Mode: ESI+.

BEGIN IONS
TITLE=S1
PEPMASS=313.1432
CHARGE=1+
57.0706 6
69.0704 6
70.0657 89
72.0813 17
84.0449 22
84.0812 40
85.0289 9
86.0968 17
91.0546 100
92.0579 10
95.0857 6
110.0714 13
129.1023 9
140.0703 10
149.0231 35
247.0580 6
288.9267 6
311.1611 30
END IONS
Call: Low-mass fragments fit 95.0857 C7H11+, 91.0546 C7H7+, 86.0968 C5H12N+, 85.0289 C4H5O2+, 84.0812 C5H10N+, 84.0449 C4H6NO+, 72.0813 C4H10N+, 70.0657 C4H8N+, 69.0704 C5H9+, 57.0706 C4H9+. Elutes at 111 s.

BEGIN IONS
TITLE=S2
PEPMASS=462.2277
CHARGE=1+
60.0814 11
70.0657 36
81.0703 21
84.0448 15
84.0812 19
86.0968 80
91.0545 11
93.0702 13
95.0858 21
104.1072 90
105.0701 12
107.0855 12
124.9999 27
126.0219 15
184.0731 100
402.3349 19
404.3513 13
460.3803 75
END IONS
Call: Low-mass fragments fit 107.0855 C8H11+, 105.0701 C8H9+, 104.1072 C5H14NO+, 95.0858 C7H11+, 93.0702 C7H9+, 91.0545 C7H7+, 86.0968 C5H12N+, 84.0812 C5H10N+, 84.0448 C4H6NO+, 81.0703 C6H9+, 70.0657 C4H8N+, 60.0814 C3H10N+. Elutes at 147 s.

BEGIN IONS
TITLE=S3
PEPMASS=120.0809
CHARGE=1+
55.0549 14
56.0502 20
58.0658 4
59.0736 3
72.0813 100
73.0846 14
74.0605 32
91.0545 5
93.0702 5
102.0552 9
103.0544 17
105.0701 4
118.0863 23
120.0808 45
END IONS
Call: Composition C8H10N+; not identified further. Elutes at 157 s.

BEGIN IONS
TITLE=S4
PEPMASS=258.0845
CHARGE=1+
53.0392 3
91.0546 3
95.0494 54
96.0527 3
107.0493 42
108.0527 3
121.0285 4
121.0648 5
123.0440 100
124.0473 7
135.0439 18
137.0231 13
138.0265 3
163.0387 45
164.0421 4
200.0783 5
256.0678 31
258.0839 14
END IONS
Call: Unknown. Elutes at 150 s.

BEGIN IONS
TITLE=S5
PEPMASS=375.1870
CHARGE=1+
56.0502 6 C3H6N+
70.0657 100 C4H8N+
72.0813 18 C4H10N+
84.0448 25 C4H6NO+
84.0812 43 C5H10N+
86.0968 58 C5H12N+
88.0396 7 C3H6NO2+
102.0554 15 C4H8NO2+
110.0714 8 C5H8N3+
112.0870 4
116.0707 8 C5H10NO2+
129.1023 17 C6H13N2O+
130.0863 11 C6H12NO2+
132.1018 6 C6H14NO2+
136.0757 10 C8H10NO+
147.1130 9 C6H15N2O2+
213.1240 6 C10H17N2O3+
373.2455 17
END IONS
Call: Likely formula C15H26N4O7 ([M+H]+, ion C15H27N4O7+). Elutes at 98 s.
Possible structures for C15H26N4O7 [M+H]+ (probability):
  Gln-Asp-Ile, CCC(C)C(NC(=O)C(CC(=O)O)NC(=O)C(N)CCC(N)=O)C(=O)O 7%
  Asn-Glu-Ile, CCC(C)C(NC(=O)C(CCC(=O)O)NC(=O)C(N)CC(N)=O)C(=O)O 3%
  something else 90%

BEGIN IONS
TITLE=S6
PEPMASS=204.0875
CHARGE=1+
55.0550 3
60.0451 100 C2H6NO+
70.0656 4
84.0448 13 C4H6NO+
85.0288 7 C4H5O2+
86.0968 19 C5H12N+
91.0546 4 C7H7+
96.0446 5 C5H6NO+
98.0604 4 C5H8NO+
118.0651 5
126.0550 15 C6H8NO2+ (loss of C2H6O3)
131.0490 8
138.0549 18 C7H8NO2+ (loss of CH6O3)
144.0654 9 C6H10NO3+ (loss of C2H4O2)
146.0599 15
186.0760 4
188.0703 16
204.0863 13 C8H14NO5+ (precursor)
END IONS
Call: Best ion formula, uncertain: C8H14NO5+. This scan alone may not settle the call. Elutes at 148 s.
Possible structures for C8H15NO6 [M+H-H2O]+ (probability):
  N-Acetyl-glucopyranosylamine, CC(=O)NC1OC(CO)C(O)C(O)C1O 8%
  N-acetylglucosamine, CC(=O)NC1C(O)OC(CO)C(O)C1O 3%
  something else 89%

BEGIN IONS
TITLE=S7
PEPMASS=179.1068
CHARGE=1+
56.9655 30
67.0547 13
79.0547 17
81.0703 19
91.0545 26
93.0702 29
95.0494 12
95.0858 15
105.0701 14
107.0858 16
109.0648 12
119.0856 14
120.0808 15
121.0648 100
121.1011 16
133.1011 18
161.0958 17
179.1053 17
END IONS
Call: Precursor loses H2O to 161.0958, CH2O2 to 133.1011, C2H4O2 to 119.0856. Low-mass fragments fit 133.1011 C10H13+, 121.1011 C9H13+, 120.0808 C8H10N+, 119.0856 C9H11+, 107.0858 C8H11+, 105.0701 C8H9+, 95.0858 C7H11+, 93.0702 C7H9+, 91.0545 C7H7+, 81.0703 C6H9+, 79.0547 C6H7+, 67.0547 C5H7+. Elutes at 152 s.

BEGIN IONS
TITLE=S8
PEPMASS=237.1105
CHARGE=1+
55.0550 4 C4H7+
67.0548 7 C5H7+
69.0703 5 C5H9+
79.0547 5 C6H7+
81.0703 10 C6H9+
91.0545 5 C7H7+
93.0703 6 C7H9+
95.0858 11 C7H11+
105.0699 5 C8H9+
107.0856 4 C8H11+
109.1013 6 C8H13+
119.0855 4 C9H11+
120.0809 8
134.0961 4
193.1198 100 C10H18NaO2+ (loss of CO2)
194.1230 11
235.1693 4
237.1091 9 C11H18NaO4+ (precursor)
END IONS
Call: Best ion formula, uncertain: C11H18NaO4+. This ion alone may not settle the call. Elutes at 147 s.

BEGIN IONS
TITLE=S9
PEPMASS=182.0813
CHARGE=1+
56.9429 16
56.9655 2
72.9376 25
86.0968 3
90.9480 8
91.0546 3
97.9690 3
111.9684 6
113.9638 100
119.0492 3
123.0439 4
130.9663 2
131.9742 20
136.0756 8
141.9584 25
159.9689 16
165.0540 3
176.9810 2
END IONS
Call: Composition C9H12NO3+; not identified further. Much of the strong signal is not assigned to this ion. Elutes at 100 s.

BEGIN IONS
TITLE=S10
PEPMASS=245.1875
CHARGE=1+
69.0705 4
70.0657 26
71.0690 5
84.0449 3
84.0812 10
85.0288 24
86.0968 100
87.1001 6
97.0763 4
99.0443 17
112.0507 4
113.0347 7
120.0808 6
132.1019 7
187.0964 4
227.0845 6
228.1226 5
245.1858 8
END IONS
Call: Low-mass fragments fit 86.0968 C5H12N+, 85.0288 C4H5O2+, 84.0812 C5H10N+, 70.0657 C4H8N+. Elutes at 135 s.

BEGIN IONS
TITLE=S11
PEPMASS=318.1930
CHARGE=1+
60.0815 10 C3H10N+
70.0657 100 C4H8N+
72.0813 45 C4H10N+
77.0061 13
84.0812 27 C5H10N+
85.0288 61 C4H5O2+
86.0968 60 C5H12N+
109.1013 11 C8H13+
116.0707 10 C5H10NO2+
120.0808 22 C8H10N+
127.0867 19
129.1019 16
155.0811 11
157.0856 12 C8H13O3+
159.1124 14
187.1075 13
316.2108 11
318.1896 37 C15H28NO6+ (precursor)
END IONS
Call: A weak lead: CAR 8:1;O2, C15H27NO6, [M+H]+. Elutes at 133 s.

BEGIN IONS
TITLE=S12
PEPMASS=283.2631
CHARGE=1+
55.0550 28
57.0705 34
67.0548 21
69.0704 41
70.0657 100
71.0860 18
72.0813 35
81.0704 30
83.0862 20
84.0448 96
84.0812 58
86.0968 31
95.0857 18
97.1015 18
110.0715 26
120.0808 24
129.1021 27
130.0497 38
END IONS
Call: Low-mass fragments fit 97.1015 C7H13+, 95.0857 C7H11+, 83.0862 C6H11+, 81.0704 C6H9+, 72.0813 C4H10N+, 71.0860 C5H11+, 70.0657 C4H8N+, 69.0704 C5H9+, 67.0548 C5H7+, 57.0705 C4H9+, 55.0550 C4H7+. Elutes at 106 s.

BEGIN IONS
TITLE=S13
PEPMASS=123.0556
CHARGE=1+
67.0547 1
78.0344 1 C5H4N+ (loss of CH3NO)
80.0499 18 C5H6N+ (loss of HNCO)
81.0532 1
81.0702 1
95.0494 5
96.0447 9 C5H6NO+ (loss of HCN)
105.0701 2
106.0290 1 C6H4NO+ (loss of NH3)
123.0553 100 C6H7N2O+ (precursor)
END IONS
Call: Tentatively Nicotinamide, NC(=O)c1cccnc1 or a related isomer (C6H6N2O, [M+H]+). Elutes at 106 s.
Possible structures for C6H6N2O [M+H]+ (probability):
  Nicotinamide, NC(=O)c1cccnc1 44%
  something else 56%

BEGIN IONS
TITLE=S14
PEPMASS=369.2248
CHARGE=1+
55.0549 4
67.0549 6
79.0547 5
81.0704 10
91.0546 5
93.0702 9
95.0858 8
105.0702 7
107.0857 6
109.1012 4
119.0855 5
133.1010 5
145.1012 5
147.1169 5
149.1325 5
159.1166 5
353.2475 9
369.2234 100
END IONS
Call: Low-mass fragments fit 159.1166 C12H15+, 149.1325 C11H17+, 147.1169 C11H15+, 145.1012 C11H13+, 133.1010 C10H13+, 119.0855 C9H11+, 109.1012 C8H13+, 107.0857 C8H11+, 105.0702 C8H9+, 95.0858 C7H11+, 93.0702 C7H9+, 91.0546 C7H7+, 81.0704 C6H9+, 79.0547 C6H7+, 67.0549 C5H7+, 55.0549 C4H7+. Elutes at 155 s.

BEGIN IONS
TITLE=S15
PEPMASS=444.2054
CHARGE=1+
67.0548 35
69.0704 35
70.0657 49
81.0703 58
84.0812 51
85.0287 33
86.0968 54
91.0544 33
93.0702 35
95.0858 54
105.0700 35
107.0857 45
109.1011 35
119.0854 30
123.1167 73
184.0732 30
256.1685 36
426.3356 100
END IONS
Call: Low-mass fragments fit 123.1167 C9H15+, 119.0854 C9H11+, 109.1011 C8H13+, 107.0857 C8H11+, 105.0700 C8H9+, 95.0858 C7H11+, 93.0702 C7H9+, 91.0544 C7H7+, 86.0968 C5H12N+, 85.0287 C4H5O2+, 84.0812 C5H10N+, 81.0703 C6H9+, 70.0657 C4H8N+, 69.0704 C5H9+, 67.0548 C5H7+. Elutes at 152 s.

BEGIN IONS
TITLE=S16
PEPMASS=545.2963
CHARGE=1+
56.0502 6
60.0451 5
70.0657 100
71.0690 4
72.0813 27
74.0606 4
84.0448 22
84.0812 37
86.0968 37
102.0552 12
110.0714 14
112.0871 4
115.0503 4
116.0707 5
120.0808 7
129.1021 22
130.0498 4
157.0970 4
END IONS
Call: Low-mass fragments fit 120.0808 C8H10N+, 102.0552 C4H8NO2+, 86.0968 C5H12N+, 84.0812 C5H10N+, 84.0448 C4H6NO+, 72.0813 C4H10N+, 70.0657 C4H8N+, 56.0502 C3H6N+. Elutes at 133 s.

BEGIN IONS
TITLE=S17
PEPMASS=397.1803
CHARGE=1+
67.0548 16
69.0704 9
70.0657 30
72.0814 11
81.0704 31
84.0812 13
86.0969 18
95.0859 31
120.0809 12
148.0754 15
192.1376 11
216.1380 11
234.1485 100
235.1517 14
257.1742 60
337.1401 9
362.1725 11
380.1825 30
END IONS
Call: Low-mass fragments fit 120.0809 C8H10N+, 95.0859 C7H11+, 86.0969 C5H12N+, 84.0812 C5H10N+, 81.0704 C6H9+, 72.0814 C4H10N+, 70.0657 C4H8N+, 69.0704 C5H9+, 67.0548 C5H7+. Elutes at 145 s.

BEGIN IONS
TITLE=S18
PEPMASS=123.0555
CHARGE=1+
78.0342 1 C5H4N+ (loss of CH3NO)
79.0548 1
80.0499 17 C5H6N+ (loss of HNCO)
81.0534 1
81.0704 2
95.0495 2
96.0447 9 C5H6NO+ (loss of HCN)
105.0701 2
106.0290 1 C6H4NO+ (loss of NH3)
121.0843 1
123.0553 100 C6H7N2O+ (precursor)
END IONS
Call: [M+H]+ of C6H6N2O; best candidate, uncertain: Nicotinamide, NC(=O)c1cccnc1. Elutes at 153 s.
Possible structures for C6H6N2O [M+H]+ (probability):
  Nicotinamide, NC(=O)c1cccnc1 58%
  something else 42%

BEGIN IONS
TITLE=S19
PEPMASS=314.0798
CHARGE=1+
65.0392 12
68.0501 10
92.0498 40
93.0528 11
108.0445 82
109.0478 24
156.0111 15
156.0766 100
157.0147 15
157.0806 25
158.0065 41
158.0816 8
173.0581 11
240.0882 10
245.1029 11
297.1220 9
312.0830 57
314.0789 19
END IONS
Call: Low-mass fragments fit 156.0766 C6H10N3O2+, 92.0498 C6H6N+, 68.0501 C4H6N+, 65.0392 C5H5+. Elutes at 151 s.

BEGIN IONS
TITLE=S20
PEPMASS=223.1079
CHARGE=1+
58.0658 25 C3H8N+
70.0657 12 C4H8N+
91.0546 26 C7H7+
95.0859 12 C7H11+
119.0492 24 C8H7O+
120.0808 100 C8H10N+
135.0440 15 C8H7O2+ (loss of C3H8N2O)
136.0756 20 C8H10NO+ (loss of C3H5NO2)
154.9414 19
155.9742 19
166.0860 40 C9H12NO2+ (loss of C2H3NO)
172.9520 43
176.9804 29
177.1019 16 C10H13N2O+ (loss of CH2O2)
177.9560 14
178.1220 15
199.9966 20
200.9721 20
END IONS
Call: Tentatively Glycyl-phenylalanine, NCC(=O)NC(Cc1ccccc1)C(=O)O or a related isomer (C11H14N2O3, [M+H]+). Class: Carboxylic acids and derivatives. Elutes at 101 s.
Possible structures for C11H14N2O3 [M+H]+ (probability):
  Glycyl-phenylalanine, NCC(=O)NC(Cc1ccccc1)C(=O)O 56%
  something else 44%

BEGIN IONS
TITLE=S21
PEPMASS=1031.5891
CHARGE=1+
84.0448 15 C4H6NO+
84.0812 35 C5H10N+
86.0968 29 C5H12N+
110.0714 19
120.0808 20 C8H10N+
126.0219 55 C2H8NO3S+
129.1021 20 C6H13N2O+
159.1165 11 C12H15+
199.1478 12 C15H19+
209.1320 20
227.1427 17 C16H19O+
319.2410 19
337.2516 32
462.2663 100
463.2694 23
480.2767 51
481.2802 11
498.2873 21
END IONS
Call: Composition C52H91N2O14S2+; not identified further. This scan alone may not settle the call. Elutes at 155 s.
Possible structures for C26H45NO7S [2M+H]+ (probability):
  Taurocholic acid, CC(CCC(=O)NCCS(=O)(=O)O)C1CCC2C3C(O)CC4CC(O)CCC4(C)C3CC(O)C12C 30%
  CC(CCC(=O)NCCS(=O)(=O)O)C1CCC2C3(O)CCC4CC(O)CCC4(C)C3CC(O)C12C 7%
  taurohyocholic acid, CC(CCC(=O)NCCS(=O)(=O)O)C1CCC2C3C(O)C(O)C4CC(O)CCC4(C)C3CCC12C 4%
  CC(CCC(=O)NCCS(=O)(=O)O)C1C(O)CC2C3C(O)CC4CC(O)CCC4(C)C3CCC21C 4%
  something else 55%

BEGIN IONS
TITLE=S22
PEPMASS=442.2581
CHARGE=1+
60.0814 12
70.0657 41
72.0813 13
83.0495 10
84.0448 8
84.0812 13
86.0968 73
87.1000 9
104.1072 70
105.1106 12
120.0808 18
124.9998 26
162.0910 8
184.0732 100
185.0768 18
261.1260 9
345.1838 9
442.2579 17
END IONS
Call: Low-mass fragments fit 120.0808 C8H10N+, 104.1072 C5H14NO+, 86.0968 C5H12N+, 84.0812 C5H10N+, 84.0448 C4H6NO+, 83.0495 C5H7O+, 72.0813 C4H10N+, 70.0657 C4H8N+, 60.0814 C3H10N+. Elutes at 145 s.

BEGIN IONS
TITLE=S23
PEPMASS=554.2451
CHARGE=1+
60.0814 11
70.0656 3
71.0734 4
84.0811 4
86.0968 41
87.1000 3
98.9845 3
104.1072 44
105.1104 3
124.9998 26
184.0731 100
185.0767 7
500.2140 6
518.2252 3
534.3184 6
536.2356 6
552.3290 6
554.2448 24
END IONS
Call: Low-mass fragments fit 104.1072 C5H14NO+, 86.0968 C5H12N+, 60.0814 C3H10N+. Elutes at 155 s.

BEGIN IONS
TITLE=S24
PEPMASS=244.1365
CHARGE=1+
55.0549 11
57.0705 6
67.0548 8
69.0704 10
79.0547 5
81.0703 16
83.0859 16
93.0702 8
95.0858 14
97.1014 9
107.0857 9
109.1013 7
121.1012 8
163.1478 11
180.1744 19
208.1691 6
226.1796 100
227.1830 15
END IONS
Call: Best ion formula, uncertain: C12H22NO2S+. This scan alone may not settle the call. Much of the strong signal is not assigned to this ion. Elutes at 155 s.

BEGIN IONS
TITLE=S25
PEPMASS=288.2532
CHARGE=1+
69.0704 30 C5H9+
81.0703 26 C6H9+
85.0288 100 C4H5O2+
92.0498 29 C6H6N+
95.0494 31 C6H7O+
95.0858 25 C7H11+
107.0493 55 C7H7O+
108.0446 57
123.0440 44
135.0440 26
137.0595 25
156.0111 82
163.0386 47
185.0821 25
252.2314 40 C16H30NO+ (loss of 2 H2O)
254.1521 30
270.2421 64 C16H32NO2+ (loss of H2O)
288.2534 74 C16H34NO3+ (precursor)
END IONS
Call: Best ion formula, uncertain: C16H34NO3+. This spectrum alone may not be enough to confirm it. Elutes at 151 s.

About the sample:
Species: Mus musculus
Acquired on: Q Exactive Plus
Treatment: infected, vehicle (water)
Health: acute Chagas disease
Strain: C3H/HeJ
Material: liver
Method: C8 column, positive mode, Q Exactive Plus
Time: 17 days after infection
Project: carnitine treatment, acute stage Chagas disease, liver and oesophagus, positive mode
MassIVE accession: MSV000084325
